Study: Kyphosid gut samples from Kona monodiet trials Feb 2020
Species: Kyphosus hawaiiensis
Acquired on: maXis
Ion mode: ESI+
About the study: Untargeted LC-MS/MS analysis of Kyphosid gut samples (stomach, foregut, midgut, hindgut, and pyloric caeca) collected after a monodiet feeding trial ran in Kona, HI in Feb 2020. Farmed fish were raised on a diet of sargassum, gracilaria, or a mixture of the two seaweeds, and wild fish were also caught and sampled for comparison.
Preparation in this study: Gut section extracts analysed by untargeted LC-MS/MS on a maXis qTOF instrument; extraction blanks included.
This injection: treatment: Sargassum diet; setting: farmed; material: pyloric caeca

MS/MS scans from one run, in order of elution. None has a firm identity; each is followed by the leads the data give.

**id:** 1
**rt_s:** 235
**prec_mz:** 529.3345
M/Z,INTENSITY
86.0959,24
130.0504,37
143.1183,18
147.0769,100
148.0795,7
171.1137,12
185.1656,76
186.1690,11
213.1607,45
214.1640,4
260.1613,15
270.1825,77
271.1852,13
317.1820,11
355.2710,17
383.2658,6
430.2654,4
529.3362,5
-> Likely formula C24H44N6O7 ([M+H]+, ion C24H45N6O7+). Likely class: Polypeptides. Confidence 0.89.

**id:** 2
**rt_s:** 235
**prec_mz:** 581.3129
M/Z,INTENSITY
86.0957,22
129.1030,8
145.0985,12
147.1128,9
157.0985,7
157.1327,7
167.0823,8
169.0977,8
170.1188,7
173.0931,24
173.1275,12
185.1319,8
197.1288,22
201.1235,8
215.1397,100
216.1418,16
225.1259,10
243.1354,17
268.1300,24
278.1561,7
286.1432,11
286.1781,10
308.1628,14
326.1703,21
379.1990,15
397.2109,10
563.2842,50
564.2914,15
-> Small ions: 170.1188 C9H16NO2+, 129.1030 C6H13N2O+, 86.0957 C5H12N+.

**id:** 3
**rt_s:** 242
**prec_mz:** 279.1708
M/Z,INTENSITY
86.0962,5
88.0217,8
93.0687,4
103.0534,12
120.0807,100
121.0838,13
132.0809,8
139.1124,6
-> Fragment formulas: 132.0809 C9H10N+, 120.0807 C8H10N+, 103.0534 C8H7+. [M+H]+ of C15H22N2O3; a weak lead is 2-[[(2S)-2-amino-3-phenylpropanoyl]amino]hexanoic acid, CCCCC(NC(=O)C(N)Cc1ccccc1)C(=O)O or something close to it. Likely class: Carboxylic acids and derivatives. Confidence 0.52.

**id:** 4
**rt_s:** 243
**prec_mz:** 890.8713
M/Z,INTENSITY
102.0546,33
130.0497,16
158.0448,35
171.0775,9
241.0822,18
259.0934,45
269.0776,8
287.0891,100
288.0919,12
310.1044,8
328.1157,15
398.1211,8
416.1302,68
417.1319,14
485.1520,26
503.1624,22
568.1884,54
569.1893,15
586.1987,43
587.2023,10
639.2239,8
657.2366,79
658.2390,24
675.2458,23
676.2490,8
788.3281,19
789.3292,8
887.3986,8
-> Small ions: 130.0497 C5H8NO3+, 102.0546 C4H8NO2+.

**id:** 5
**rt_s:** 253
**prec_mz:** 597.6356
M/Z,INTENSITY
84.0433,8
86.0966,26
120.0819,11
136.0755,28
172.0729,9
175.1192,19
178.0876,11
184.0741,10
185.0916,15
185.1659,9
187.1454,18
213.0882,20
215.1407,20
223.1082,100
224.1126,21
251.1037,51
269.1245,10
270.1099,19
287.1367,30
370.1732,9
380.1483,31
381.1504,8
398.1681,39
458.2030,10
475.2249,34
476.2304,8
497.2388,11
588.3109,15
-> Small ions: 120.0819 C8H10N+, 86.0966 C5H12N+.

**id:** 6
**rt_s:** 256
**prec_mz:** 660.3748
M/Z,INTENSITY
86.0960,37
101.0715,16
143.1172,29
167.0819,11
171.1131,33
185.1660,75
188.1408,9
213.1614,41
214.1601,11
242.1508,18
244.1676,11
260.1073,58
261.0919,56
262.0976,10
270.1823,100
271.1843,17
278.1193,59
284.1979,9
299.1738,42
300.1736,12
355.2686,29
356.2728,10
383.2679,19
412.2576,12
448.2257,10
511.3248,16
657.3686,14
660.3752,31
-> Small ions: 101.0715 C4H9N2O+, 86.0960 C5H12N+.

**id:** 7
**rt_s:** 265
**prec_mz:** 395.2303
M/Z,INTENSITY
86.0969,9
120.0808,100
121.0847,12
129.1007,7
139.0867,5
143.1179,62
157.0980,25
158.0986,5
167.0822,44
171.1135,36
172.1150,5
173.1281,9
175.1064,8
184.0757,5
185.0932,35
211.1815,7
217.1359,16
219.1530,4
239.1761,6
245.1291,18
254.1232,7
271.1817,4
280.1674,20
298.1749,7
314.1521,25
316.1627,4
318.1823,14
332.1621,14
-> Small ions: 120.0808 C8H10N+, 86.0969 C5H12N+.

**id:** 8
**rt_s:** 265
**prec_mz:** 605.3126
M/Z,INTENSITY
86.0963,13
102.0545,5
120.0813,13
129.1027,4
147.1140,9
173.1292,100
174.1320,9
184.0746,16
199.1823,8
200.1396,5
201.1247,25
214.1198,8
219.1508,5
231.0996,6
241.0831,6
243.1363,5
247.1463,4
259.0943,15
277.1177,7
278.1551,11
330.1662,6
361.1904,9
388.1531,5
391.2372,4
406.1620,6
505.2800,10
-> Small ions: 120.0813 C8H10N+, 86.0963 C5H12N+.

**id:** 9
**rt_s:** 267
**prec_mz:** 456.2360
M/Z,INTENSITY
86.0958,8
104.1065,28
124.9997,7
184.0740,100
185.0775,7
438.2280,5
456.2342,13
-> Tentatively the lipid LPC 11:1;O2 (C19H38NO9P, [M+H]+). Confidence 0.74.

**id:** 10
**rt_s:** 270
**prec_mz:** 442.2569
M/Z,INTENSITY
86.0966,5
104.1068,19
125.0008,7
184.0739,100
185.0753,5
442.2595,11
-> Fragment formulas: 184.0739 C5H15NO4P+, 125.0008 C2H6O4P+, 104.1068 C5H14NO+, 86.0966 C5H12N+. Tentatively the lipid LPC 11:0;O (C19H40NO8P, [M+H]+). Confidence 0.62.

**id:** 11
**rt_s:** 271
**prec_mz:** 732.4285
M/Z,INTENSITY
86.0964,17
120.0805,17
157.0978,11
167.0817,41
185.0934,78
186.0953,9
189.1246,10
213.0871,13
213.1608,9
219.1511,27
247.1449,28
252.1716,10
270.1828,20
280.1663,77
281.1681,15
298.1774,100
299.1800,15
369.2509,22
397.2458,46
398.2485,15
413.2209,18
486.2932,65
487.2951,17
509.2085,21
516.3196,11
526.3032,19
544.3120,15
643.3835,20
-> Best ion formula, uncertain: C36H58N7O9+. Confidence 0.69.

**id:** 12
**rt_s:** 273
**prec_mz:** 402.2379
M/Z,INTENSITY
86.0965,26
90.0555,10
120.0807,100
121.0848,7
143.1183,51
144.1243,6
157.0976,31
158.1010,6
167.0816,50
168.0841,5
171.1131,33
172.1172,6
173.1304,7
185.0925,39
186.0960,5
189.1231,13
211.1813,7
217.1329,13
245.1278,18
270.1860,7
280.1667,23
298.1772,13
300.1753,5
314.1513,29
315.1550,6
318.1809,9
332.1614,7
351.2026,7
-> Small ions: 120.0807 C8H10N+, 90.0555 C3H8NO2+, 86.0965 C5H12N+.

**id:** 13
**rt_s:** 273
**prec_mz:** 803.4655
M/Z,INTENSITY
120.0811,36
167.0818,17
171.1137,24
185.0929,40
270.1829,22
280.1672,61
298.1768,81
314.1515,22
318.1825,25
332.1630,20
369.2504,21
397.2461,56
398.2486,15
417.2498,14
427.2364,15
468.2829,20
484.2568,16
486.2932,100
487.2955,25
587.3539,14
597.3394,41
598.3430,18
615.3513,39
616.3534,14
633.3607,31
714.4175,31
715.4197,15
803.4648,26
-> Small ions: 120.0811 C8H10N+.

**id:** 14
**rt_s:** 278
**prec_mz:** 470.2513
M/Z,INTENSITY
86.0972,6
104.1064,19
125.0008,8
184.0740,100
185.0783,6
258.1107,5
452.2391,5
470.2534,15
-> Tentatively the lipid LPC 12:1;O2 (C20H40NO9P, [M+H]+). Confidence 0.55.

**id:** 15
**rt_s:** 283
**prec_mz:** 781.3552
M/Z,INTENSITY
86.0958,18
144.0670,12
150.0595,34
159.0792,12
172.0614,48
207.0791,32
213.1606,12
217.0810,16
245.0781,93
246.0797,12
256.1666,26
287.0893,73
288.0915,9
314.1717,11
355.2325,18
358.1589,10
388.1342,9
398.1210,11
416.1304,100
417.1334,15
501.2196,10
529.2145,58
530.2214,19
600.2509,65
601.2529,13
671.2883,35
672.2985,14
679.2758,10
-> Small ions: 86.0958 C5H12N+.

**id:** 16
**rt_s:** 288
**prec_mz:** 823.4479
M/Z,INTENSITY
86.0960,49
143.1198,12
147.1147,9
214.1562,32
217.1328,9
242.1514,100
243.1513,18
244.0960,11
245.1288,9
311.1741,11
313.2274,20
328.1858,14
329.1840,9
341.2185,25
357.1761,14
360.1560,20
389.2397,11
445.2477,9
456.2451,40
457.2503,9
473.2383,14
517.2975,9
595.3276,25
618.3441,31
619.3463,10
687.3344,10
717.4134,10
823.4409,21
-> Small ions: 86.0960 C5H12N+.

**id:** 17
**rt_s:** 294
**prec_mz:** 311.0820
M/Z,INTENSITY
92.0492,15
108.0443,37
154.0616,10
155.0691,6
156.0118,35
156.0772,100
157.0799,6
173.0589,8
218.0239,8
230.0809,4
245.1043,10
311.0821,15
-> Peaks explained: 156.0772 C6H10N3O2+, 156.0118 C6H6NO2S+, 108.0443 C6H6NO+. Likely Sulfadimethoxine, COc1cc(NS(=O)(=O)c2ccc(N)cc2)nc(OC)n1 (C12H14N4O4S, [M+H]+). Likely class: Benzene and substituted derivatives. Confidence 0.79.
Structure candidates for C12H14N4O4S [M+H]+, most likely first: 79% Sulfadimethoxine, COc1cc(NS(=O)(=O)c2ccc(N)cc2)nc(OC)n1 | 9% sulphamoprine, COc1cc(OC)nc(NS(=O)(=O)c2ccc(N)cc2)n1 | 5% Sulfadoxine, COc1ncnc(NS(=O)(=O)c2ccc(N)cc2)c1OC | 7% not listed

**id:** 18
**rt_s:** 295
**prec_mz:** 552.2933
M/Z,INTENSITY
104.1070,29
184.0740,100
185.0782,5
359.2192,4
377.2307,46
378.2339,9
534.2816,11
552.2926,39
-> Neutral losses: H2O to 534.2816. Small ions: 104.1070 C5H14NO+. Tentative formulas, best first: C27H42N3O9+ (86% of fragment height).

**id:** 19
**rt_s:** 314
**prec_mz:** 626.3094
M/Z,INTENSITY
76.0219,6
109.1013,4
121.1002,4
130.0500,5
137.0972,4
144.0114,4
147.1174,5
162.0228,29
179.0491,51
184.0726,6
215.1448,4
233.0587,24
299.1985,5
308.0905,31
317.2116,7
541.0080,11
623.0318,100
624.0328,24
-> Fragments: 317.2116 C20H29O3+, 184.0726 C7H10N3O3+, 162.0228 C5H8NO3S+, 76.0219 C2H6NS+. Best ion formula, uncertain: C30H48N3O9S+. Much of the strong signal is not assigned to this ion.
